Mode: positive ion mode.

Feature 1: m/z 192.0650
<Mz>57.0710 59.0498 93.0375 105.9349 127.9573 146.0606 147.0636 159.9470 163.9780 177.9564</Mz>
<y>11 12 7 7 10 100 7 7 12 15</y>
<annotation>"" "" "" "" "" "C9H8NO+ (loss of CH2O2)" "" "" "" ""</annotation>
Interpretation: C10H10NO3+; most likely C10H9NO3 as [M+H]+. No structure assigned. Estimated probability 0.83. Elutes at 333 s. Collision energy 30.
Structure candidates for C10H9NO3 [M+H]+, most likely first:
- 5-hydroxyindole-3-acetic acid, O=C(O)Cc1c[nH]c2ccc(O)cc12: 0.07
- (2-oxo-2,3-dihydro-1H-indol-3-yl)acetic acid, O=C(O)CC1C(O)=Nc2ccccc21: 0.04
- not listed: 0.89

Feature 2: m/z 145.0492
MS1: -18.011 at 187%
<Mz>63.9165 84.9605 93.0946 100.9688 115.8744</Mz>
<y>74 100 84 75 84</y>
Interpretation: Best ion formula, uncertain: C6H9O4+. Much of the strong signal is not assigned to this ion. Elutes at 333 s. Collision energy 30.

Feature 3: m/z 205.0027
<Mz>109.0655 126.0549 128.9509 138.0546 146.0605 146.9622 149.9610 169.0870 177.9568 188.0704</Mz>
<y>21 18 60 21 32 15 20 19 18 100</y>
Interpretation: Reads as iron adduct ion (FeC5H11NO4+). Estimated probability 0.95. Elutes at 333 s. Collision energy 30.

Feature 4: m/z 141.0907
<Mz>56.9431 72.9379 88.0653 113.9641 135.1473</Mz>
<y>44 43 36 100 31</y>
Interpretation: Ion formula C8H13O2+; adduct and structure open. Much of the strong signal is not assigned to this ion. Elutes at 334 s. Collision energy 30.

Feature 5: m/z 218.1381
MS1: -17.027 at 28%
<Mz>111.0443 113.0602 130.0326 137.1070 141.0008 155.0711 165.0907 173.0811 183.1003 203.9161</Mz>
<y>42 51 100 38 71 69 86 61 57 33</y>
<annotation>"C6H7O2+" "C6H9O2+" "" "" "" "C8H11O3+ (loss of C2H9NO)" "C10H13O2+ (loss of 2 H2O + NH3)" "C8H13O4+ (loss of C2H7N)" "" ""</annotation>
Interpretation: Ion formula C10H20NO4+; adduct and structure open. A better scan would help confirm this. Estimated probability 0.98. Elutes at 335 s. Collision energy 30.

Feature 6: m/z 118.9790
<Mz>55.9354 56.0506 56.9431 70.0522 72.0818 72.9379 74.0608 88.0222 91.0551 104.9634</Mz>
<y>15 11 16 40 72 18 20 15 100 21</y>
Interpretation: Reads as inorganic or metal-containing ion. A better scan would help confirm this. Estimated probability 0.78. Elutes at 336 s. Collision energy 30.

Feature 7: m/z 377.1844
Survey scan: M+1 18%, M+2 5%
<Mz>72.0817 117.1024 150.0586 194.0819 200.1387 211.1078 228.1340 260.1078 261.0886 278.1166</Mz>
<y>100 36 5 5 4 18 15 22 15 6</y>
<annotation>"C4H10N+" "C5H13N2O+" "C5H12NO2S+" "C10H12NO3+" "" "C10H15N2O3+" "" "C10H18N3O3S+" "" ""</annotation>
Interpretation: [M+H]+ of C15H28N4O5S; a weak lead is Val-Gln-Met, CSCCC(NC(=O)C(CCC(N)=O)NC(=O)C(N)C(C)C)C(=O)O or something close to it. Estimated probability 0.53. Elutes at 336 s. Collision energy 30.
Structure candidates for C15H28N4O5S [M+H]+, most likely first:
- Val-Gln-Met, CSCCC(NC(=O)C(CCC(N)=O)NC(=O)C(N)C(C)C)C(=O)O: 0.53
- not listed: 0.47

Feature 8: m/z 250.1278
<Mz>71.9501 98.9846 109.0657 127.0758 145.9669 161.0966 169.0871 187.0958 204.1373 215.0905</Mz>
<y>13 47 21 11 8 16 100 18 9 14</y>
<annotation>"" "" "C7H9O+" "C7H11O2+" "" "" "C9H13O3+ (loss of CH7NO3)" "" "" ""</annotation>
Interpretation: C10H20NO6+; most likely C10H16O6 as [M+NH4]+. No structure assigned. Estimated probability 0.87. Elutes at 338 s. Collision energy 30.

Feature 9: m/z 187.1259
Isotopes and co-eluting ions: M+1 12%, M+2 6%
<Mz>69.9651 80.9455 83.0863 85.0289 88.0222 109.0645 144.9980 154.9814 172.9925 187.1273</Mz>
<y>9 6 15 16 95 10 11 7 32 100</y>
<annotation>"" "" "C6H11+" "" "C3H6NS+ (loss of C6H13N)" "" "" "" "" "C9H19N2S+ precursor"</annotation>
Interpretation: C9H19N2S+; most likely C9H18N2S as [M+H]+. No structure assigned. Estimated probability 0.71. Elutes at 339 s. Collision energy 30.
Structure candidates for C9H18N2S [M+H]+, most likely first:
- 3-cyclohexyl-1,1-dimethylthiourea, CN(C)C(=S)NC1CCCCC1: 0.45
- not listed: 0.55

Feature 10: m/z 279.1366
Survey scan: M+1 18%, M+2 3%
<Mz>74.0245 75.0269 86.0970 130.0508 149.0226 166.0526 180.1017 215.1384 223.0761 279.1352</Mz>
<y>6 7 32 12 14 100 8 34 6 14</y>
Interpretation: Small ions: 130.0508 C5H8NO3+, 86.0970 C5H12N+, 74.0245 C2H4NO2+. Often a marker: 86.0970 (leucine or isoleucine immonium); isomers are possible. No formula scored well. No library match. Elutes at 339 s. Collision energy 30.

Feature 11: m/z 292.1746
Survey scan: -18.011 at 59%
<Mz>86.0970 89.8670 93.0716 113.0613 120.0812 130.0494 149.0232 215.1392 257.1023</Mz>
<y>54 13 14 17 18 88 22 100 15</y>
<annotation>"" "" "" "" "" "" "C8H5O3+" "" ""</annotation>
Interpretation: Best ion formula, uncertain: C13H26NO6+. A better scan would help confirm this. Estimated probability 0.85. Elutes at 341 s. Collision energy 30.

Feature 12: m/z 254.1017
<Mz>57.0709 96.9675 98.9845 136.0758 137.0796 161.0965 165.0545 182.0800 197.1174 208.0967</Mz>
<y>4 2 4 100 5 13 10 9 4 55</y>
<annotation>"C4H9+" "" "" "C8H10NO+ tyrosine immonium" "" "C11H13O+ (loss of CH3NO4)" "C9H9O3+ from *C(Cc1ccc(O)cc1)C(=O)O" "" "" "C11H14NO3+ (loss of CH2O2)"</annotation>
Interpretation: [M+H]+ of C12H15NO5, probably N-Lactoyl-tyrosine (N-Lac-Tyr), CC(O)C(=O)NC(Cc1ccc(O)cc1)C(=O)O. Likely class: Carboxylic acids and derivatives. Estimated probability 0.88. Elutes at 342 s. Collision energy 30.
Structure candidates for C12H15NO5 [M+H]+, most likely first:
- N-Lactoyl-tyrosine (N-Lac-Tyr), CC(O)C(=O)NC(Cc1ccc(O)cc1)C(=O)O: 0.88
- not listed: 0.12

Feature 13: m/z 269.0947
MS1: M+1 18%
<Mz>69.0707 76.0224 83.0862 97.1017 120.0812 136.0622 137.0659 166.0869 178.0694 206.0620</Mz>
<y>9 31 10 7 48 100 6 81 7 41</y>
<annotation>"C5H9+" "C2H6NS+" "C6H11+" "C7H13+" "C8H10N+" "" "" "C9H12NO2+" "C10H12NS+ (loss of C2H5NO3)" ""</annotation>
Interpretation: Ion formula C12H17N2O3S+; adduct and structure open. Estimated probability 1.00. Elutes at 343 s. Collision energy 30.

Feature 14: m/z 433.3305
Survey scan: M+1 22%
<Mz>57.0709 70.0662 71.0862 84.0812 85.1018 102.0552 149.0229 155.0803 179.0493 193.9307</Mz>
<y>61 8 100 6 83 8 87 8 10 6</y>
<annotation>"C4H9+" "" "C5H11+" "" "C6H13+" "" "C8H5O3+" "" "" ""</annotation>
Interpretation: C27H45O4+; most likely C27H44O4 as [M+H]+. No structure assigned. Estimated probability 0.91. Elutes at 343 s. Collision energy 30.
Structure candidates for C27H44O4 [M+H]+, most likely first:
- CC(C)CCCCCCCOC(=O)c1ccccc1C(=O)OCCCCCCC(C)C: 0.14
- 2-O-decyl 1-O-nonyl benzene-1,2-dicarboxylate, CCCCCCCCCCOC(=O)c1ccccc1C(=O)OCCCCCCCCC: 0.09
- not listed: 0.77

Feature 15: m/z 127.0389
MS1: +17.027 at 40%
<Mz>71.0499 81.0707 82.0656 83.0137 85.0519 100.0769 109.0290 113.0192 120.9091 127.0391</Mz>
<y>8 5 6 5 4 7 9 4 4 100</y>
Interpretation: Best ion formula, uncertain: C6H7O3+. Elutes at 345 s. Collision energy 30.

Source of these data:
Organism or sample type: Homo sapiens
MS platform: Agilent 6545 QTOF
Sample: genotype: control (empty vector); strain: MDA-MB-231; extract: 80% methanol; material: breast cancer cells; chromatography: Reversed phase; Agilent InfityLab Poroshell 120 SB-C18 (100 x 2.1mm, 2.7um)
Study: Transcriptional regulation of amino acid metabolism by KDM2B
